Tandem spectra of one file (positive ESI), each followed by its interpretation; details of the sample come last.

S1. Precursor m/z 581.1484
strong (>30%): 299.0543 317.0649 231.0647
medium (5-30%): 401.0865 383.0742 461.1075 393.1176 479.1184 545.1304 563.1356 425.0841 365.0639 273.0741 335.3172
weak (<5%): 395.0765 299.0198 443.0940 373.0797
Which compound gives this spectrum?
Mass differences fit C6H12O6 to 401.0865. Ion formula probably C26H29O15+. Eluted at 205 s.

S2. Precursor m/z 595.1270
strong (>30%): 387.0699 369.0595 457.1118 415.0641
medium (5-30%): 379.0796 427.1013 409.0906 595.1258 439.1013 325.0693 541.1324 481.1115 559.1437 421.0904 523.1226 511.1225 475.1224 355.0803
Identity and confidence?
Mass differences fit C6H12O6 to 415.0641. Ion formula probably C26H27O16+. Eluted at 206 s.

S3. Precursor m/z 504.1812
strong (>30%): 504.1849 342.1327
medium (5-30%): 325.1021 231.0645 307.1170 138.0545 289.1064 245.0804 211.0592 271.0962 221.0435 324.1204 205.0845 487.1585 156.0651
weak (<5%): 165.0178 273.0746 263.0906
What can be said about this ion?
Tentative formulas, best first: C20H30N3O12+ (score 0.31, explains 100%); C24H30N3O7S+ (score 0.22, explains 96%). Eluted at 206 s.

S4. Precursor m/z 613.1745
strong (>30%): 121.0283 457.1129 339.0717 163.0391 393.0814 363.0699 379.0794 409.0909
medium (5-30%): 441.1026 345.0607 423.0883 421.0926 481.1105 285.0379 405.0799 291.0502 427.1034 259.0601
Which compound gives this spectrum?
[M+H]+ of C27H32O16; a weak lead is O=C(CC(=O)c1c(O)c(C2OC(CO)C(O)C(O)C2O)c(O)c(C2OC(CO)C(O)C(O)C2O)c1O)c1ccc(O)cc1 or something close to it. Eluted at 210 s.
Candidates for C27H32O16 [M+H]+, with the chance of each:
  O=C(CC(=O)c1c(O)c(C2OC(CO)C(O)C(O)C2O)c(O)c(C2OC(CO)C(O)C(O)C2O)c1O)c1ccc(O)cc1 41%
  O=C1CC(O)(c2ccc(O)cc2)Oc2c1c(O)c(C1OC(CO)C(O)C(O)C1O)c(O)c2C1OC(CO)C(O)C(O)C1O 14%
  other 45%

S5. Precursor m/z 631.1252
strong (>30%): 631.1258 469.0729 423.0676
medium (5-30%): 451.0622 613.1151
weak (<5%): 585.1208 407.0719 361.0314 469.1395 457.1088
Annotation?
Mass differences fit H2O to 613.1151, C6H10O5 to 469.0729, C6H12O6 to 451.0622. Ion formula probably C27H28NaO16+. Eluted at 214 s.

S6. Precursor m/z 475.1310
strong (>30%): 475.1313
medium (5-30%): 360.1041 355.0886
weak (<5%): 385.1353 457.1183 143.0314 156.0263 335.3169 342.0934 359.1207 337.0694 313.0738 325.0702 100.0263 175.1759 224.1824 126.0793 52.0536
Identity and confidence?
C20H24N2NaO10+; most likely C20H24N2O10 as [M+Na]+. No structure assigned. This ion alone may not settle the call. Eluted at 214 s.

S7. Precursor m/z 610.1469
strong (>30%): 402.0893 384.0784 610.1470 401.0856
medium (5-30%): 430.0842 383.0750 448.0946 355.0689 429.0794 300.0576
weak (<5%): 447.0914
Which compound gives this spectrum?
Mass differences fit C6H10O5 to 448.0946, C6H12O6 to 430.0842. Ion formula probably C27H29O16+. What was isolated is the M+1 isotope of that ion. Eluted at 216 s.

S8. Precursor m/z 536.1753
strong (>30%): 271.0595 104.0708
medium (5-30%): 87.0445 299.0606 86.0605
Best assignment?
Ion formula probably C25H30NO12+. Eluted at 217 s.

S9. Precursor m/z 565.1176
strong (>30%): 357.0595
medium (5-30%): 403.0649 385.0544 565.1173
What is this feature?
Mass differences fit C6H10O5 to 403.0649, C6H12O6 to 385.0544. Main product ions: 403.0649 C19H15O10+, 385.0544 C19H13O9+, 357.0595 C18H13O8+. Ion formula probably C25H25O15+. Eluted at 223 s.

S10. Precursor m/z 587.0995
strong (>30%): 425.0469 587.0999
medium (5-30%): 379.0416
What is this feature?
Mass differences fit C6H10O5 to 425.0469. Ion formula probably C25H24NaO15+. This ion alone may not settle the call. Eluted at 223 s.

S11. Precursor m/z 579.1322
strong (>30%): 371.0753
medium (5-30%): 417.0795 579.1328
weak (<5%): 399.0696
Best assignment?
Mass differences fit C6H10O5 to 417.0795. C26H27O15+; most likely C26H26O15 as [M+H]+. No structure assigned. This scan alone may not settle the call. Eluted at 228 s.

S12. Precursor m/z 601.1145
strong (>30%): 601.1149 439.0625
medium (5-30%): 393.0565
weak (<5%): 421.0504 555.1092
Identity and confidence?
Mass differences fit C6H10O5 to 439.0625. Ion formula probably C26H26NaO15+. This ion alone may not settle the call. Eluted at 229 s.

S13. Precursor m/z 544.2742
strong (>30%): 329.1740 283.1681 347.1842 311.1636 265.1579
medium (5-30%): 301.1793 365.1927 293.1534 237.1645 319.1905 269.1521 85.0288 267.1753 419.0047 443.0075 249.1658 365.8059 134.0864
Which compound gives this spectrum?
C26H42NO11+; most likely C26H38O11 as [M+NH4]+. No structure assigned. Eluted at 230 s.

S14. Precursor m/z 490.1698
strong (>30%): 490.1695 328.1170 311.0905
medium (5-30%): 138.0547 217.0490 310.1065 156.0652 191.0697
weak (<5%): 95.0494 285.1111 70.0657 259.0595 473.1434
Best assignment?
Mass differences fit C6H10O5 to 328.1170, C6H12O6 to 310.1065. C24H28NO10+; most likely C24H27NO10 as [M+H]+. No structure assigned. Eluted at 232 s.

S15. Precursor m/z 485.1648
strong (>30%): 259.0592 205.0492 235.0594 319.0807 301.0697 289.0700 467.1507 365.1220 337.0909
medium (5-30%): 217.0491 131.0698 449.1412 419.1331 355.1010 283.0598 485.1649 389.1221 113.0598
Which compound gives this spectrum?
Main product ions: 319.0807 C16H15O7+, 259.0592 C14H11O5+, 235.0594 C12H11O5+, 205.0492 C11H9O4+. Ion formula probably C22H29O12+. Eluted at 232 s.

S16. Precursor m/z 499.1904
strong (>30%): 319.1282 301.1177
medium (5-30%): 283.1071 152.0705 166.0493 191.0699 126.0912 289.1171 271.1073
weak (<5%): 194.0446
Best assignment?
Mass differences fit C6H12O6 to 319.1282. Peaks explained: 319.1282 C16H19N2O5+, 301.1177 C16H17N2O4+. C22H31N2O11+; most likely C22H30N2O11 as [M+H]+. No structure assigned. Eluted at 233 s.

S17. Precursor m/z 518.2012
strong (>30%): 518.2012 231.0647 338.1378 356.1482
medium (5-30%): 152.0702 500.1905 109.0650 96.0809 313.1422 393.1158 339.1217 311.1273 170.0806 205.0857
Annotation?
Mass differences fit H2O to 500.1905, C6H10O5 to 356.1482, C6H12O6 to 338.1378. Ion formula probably C26H32NO10+. Eluted at 237 s.

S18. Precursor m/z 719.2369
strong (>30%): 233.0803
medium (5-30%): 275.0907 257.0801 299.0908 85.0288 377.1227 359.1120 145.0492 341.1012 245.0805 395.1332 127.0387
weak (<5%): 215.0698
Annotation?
Main product ions: 275.0907 C15H15O5+, 233.0803 C13H13O4+. Ion formula probably C31H43O19+. Eluted at 250 s.

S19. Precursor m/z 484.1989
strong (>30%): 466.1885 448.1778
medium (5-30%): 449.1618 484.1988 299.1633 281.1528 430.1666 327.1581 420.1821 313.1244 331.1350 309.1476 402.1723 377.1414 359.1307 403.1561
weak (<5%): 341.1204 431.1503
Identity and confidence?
Mass differences fit H2O to 466.1885, H2O + NH3 to 449.1618, 2 H2O to 448.1778. Eluted at 252 s.

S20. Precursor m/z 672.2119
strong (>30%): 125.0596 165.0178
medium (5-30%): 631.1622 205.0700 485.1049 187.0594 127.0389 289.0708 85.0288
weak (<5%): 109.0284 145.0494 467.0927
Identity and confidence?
By mass alone: 85.0288 C4H5O2+. Tentative formulas, best first: C29H38NO17+ (score 0.53, explains 75%). Eluted at 260 s.

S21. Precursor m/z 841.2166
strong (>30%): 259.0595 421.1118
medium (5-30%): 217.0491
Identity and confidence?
C38H42NaO20+; most likely C38H42O20 as [M+Na]+. No structure assigned. This scan alone may not settle the call. Eluted at 260 s.

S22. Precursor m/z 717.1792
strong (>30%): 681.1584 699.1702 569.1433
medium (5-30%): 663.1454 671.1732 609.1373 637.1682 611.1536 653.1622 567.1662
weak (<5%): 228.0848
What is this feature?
Mass differences fit H2O to 699.1702, 2 H2O to 681.1584, CH2O2 to 671.1732. Tentative formulas, best first: C35H34NaO15+ (score 0.45, explains 81%); C29H37N2O17S+ (score 0.11, explains 84%). Eluted at 262 s.

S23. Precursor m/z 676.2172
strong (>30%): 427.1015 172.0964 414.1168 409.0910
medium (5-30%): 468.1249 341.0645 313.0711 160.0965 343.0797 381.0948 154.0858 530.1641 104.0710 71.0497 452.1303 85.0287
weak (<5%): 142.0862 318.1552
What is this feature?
By mass alone: 104.0710 C4H10NO2+, 85.0287 C4H5O2+, 71.0497 C4H7O+. Eluted at 263 s.

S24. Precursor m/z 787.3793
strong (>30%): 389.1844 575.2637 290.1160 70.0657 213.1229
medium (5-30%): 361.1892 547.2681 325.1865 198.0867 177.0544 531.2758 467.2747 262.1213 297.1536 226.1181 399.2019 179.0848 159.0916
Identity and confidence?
Ion formula probably C37H55N8O9S+. Eluted at 266 s.

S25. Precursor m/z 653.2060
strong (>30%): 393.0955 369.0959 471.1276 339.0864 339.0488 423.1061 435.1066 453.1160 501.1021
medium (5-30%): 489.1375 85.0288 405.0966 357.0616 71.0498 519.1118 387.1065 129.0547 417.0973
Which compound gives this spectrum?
By mass alone: 129.0547 C6H9O3+, 85.0288 C4H5O2+, 71.0498 C4H7O+. Tentative formulas, best first: C24H38N4O15P+ (score 0.37, explains 98%). Eluted at 275 s.

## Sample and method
Organism or sample type: Senna alexandrina
Acquired on: Orbitrap Fusion
Study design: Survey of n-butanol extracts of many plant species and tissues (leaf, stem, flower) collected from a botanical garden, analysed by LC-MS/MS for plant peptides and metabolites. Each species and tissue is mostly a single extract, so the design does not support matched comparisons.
Material: flower
Setting: botanical garden, adult live plants
Dataset: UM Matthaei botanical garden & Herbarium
Keywords: Plant peptides
MassIVE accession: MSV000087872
